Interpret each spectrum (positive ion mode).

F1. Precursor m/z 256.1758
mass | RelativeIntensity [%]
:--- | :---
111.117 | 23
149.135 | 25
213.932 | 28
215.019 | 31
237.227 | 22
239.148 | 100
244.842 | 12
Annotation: Losses from the precursor: NH3 to 239.148. Fragments with one fitting formula: 111.117 C8H15+. RT = 1.1 min

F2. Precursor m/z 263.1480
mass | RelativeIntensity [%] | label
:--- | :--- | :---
87.044 | 100 | C4H7O2+ (loss of C8H16O4)
129.104 | 17 | 
175.099 | 13 | 
176.106 | 11 | 
213.838 | 2 | 
218.149 | 12 | 
218.951 | 20 | 
221.993 | 11 | 
Annotation: Ion formula probably C12H23O6+. RT = 2.1 min

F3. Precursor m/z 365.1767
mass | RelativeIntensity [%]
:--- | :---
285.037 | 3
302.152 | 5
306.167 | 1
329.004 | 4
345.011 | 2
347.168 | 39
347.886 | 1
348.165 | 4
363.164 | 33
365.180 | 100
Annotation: Formula candidates: C21H22FN4O+, score 0.79; C20H29O4S+, score 0.18. If right, neutral C21H21FN4O, [M+H]+. Losses from the precursor: H2O to 347.168. RT = 2.2 min

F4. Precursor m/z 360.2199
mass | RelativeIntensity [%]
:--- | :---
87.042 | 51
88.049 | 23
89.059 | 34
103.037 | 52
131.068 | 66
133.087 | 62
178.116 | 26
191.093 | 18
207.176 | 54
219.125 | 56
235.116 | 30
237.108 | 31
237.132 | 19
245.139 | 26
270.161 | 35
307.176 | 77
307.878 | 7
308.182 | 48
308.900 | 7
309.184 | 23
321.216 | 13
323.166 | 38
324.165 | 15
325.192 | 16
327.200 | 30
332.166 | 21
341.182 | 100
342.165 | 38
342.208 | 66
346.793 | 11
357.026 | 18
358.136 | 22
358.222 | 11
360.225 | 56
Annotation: Losses from the precursor: H2O to 342.208. Fragments with one fitting formula: 89.059 C4H9O2+, 87.042 C4H7O2+. RT = 2.3 min

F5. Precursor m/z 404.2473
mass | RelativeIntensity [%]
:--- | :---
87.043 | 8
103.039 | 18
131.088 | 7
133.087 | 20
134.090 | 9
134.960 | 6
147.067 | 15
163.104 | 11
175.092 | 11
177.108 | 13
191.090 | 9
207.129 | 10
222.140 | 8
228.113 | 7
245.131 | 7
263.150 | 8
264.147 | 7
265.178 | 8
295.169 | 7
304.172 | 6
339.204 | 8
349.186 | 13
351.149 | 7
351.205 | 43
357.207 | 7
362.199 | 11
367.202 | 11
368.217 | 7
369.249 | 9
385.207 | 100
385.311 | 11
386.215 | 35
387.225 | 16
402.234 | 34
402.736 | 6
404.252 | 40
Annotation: Losses from the precursor: C3H6 to 362.199. Fragments with one fitting formula: 87.043 C4H7O2+. RT = 2.4 min

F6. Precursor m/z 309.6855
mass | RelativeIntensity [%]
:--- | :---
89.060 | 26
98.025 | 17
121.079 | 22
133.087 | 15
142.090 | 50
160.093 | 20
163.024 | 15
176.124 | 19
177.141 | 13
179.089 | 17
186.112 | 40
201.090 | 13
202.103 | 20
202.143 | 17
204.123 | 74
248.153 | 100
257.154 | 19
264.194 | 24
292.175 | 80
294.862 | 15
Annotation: Fragments with one fitting formula: 98.025 C4H4NO2+, 89.060 C4H9O2+. RT = 2.9 min

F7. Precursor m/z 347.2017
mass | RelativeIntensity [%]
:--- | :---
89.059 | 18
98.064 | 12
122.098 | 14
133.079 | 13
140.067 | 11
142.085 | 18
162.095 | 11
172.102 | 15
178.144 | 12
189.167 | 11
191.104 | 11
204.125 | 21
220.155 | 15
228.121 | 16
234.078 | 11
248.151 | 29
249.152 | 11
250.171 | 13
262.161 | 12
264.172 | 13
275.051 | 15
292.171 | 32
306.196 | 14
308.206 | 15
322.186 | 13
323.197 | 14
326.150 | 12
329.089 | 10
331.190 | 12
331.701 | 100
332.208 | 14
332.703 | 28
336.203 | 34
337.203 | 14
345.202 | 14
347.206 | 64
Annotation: Fragments with one fitting formula: 122.098 C8H12N+, 89.059 C4H9O2+. RT = 3.0 min

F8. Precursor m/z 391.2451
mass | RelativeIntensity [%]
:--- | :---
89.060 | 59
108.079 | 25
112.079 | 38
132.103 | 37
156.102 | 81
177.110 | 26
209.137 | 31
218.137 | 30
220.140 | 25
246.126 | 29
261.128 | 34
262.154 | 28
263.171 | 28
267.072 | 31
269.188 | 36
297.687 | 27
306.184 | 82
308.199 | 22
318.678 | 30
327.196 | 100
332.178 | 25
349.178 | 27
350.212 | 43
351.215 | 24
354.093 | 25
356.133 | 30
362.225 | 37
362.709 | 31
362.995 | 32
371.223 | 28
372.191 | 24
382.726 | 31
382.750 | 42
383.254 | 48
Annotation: Fragments with one fitting formula: 132.103 C6H14NO2+, 89.060 C4H9O2+. RT = 3.1 min

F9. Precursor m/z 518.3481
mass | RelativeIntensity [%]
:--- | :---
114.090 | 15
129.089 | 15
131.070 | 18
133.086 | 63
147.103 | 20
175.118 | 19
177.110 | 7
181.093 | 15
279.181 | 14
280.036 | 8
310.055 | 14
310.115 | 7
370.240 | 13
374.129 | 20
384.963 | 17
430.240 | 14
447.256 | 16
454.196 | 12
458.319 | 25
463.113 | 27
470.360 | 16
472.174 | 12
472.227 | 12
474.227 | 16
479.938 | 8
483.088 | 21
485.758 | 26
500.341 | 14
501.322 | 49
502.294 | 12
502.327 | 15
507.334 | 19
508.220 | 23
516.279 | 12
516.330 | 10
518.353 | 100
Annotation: Losses from the precursor: NH3 to 501.322, H2O to 500.341. RT = 3.3 min

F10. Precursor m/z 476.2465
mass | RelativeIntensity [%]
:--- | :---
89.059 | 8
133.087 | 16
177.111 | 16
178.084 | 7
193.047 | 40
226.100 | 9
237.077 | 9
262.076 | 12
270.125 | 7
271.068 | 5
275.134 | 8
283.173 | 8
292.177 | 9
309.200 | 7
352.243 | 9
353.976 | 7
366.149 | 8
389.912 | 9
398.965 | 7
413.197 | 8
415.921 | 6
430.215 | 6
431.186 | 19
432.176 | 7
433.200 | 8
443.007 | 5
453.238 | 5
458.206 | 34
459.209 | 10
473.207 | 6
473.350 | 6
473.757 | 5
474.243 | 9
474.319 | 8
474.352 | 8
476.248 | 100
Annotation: Formula candidates: C20H39NNaO10+, score 0.09. Losses from the precursor: C2H7N to 431.186. Fragments with one fitting formula: 89.059 C4H9O2+. RT = 3.4 min

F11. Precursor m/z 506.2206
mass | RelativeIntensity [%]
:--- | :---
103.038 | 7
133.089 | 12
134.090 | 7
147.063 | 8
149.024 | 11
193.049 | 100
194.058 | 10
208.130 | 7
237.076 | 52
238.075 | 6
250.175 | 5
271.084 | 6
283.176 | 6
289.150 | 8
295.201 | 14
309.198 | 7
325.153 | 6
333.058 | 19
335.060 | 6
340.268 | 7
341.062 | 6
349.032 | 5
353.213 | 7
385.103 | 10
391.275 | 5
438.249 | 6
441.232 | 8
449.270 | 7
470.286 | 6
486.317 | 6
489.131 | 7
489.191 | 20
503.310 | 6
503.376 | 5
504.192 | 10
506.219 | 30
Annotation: Losses from the precursor: NH3 to 489.191. Fragments with one fitting formula: 103.038 C4H7O3+. RT = 3.5 min

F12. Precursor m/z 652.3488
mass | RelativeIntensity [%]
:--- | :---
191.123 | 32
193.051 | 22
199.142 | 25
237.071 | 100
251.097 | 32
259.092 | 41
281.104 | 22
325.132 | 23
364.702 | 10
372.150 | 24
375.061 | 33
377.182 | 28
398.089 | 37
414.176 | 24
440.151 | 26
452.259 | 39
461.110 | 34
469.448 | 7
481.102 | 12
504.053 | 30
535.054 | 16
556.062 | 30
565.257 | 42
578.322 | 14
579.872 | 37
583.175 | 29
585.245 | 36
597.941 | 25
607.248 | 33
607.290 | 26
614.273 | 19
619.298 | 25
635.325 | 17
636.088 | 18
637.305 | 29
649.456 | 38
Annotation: Losses from the precursor: NH3 to 635.325, C2H7N to 607.290. RT = 3.6 min

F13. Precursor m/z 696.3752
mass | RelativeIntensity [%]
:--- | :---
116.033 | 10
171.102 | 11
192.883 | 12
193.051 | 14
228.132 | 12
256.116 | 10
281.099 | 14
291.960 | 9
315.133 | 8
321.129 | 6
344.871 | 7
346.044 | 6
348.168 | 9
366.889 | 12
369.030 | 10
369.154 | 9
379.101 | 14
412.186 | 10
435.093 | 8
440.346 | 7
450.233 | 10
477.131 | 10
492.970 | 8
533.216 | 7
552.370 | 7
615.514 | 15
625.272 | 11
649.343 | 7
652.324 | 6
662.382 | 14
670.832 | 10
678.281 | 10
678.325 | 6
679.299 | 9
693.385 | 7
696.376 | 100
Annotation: Losses from the precursor: H2S to 662.382. Fragments with one fitting formula: 116.033 C4H6NO3+. RT = 3.7 min

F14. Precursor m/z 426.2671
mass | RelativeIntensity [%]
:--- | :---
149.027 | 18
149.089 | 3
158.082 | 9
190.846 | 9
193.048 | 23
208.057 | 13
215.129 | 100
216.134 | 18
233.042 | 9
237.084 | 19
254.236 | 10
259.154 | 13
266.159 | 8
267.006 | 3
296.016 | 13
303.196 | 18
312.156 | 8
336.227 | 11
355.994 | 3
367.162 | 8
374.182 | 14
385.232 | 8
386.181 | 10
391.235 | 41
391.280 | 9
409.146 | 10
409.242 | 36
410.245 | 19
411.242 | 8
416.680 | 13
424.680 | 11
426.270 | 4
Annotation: Losses from the precursor: NH3 to 409.242. RT = 3.7 min

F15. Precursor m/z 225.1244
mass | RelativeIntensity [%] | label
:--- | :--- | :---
85.103 | 11 | C6H13+ (loss of C3H9O4P)
98.956 | 11 | 
98.984 | 100 | H4O4P+ (loss of C9H18)
99.052 | 10 | 
111.106 | 14 | 
116.972 | 7 | 
127.147 | 16 | C9H19+ (loss of H3PO4)
162.005 | 7 | 
182.994 | 10 | 
183.960 | 2 | 
185.100 | 14 | 
198.008 | 13 | 
200.971 | 13 | 
207.142 | 10 | 
Annotation: Ion formula probably C9H22O4P+. RT = 3.8 min

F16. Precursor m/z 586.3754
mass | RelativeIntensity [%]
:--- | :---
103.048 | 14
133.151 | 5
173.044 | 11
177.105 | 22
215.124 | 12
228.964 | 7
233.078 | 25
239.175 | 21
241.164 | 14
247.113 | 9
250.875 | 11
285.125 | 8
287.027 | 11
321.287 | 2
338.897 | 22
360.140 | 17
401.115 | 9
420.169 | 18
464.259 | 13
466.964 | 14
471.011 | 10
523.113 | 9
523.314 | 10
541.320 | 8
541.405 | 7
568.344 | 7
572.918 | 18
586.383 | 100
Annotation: Losses from the precursor: C2H7N to 541.320. Fragments with one fitting formula: 103.048 C3H7N2O2+. RT = 3.9 min

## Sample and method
Mass spectrometer: maXis
Sample: run type: blank
Study: skin swabs
MassIVE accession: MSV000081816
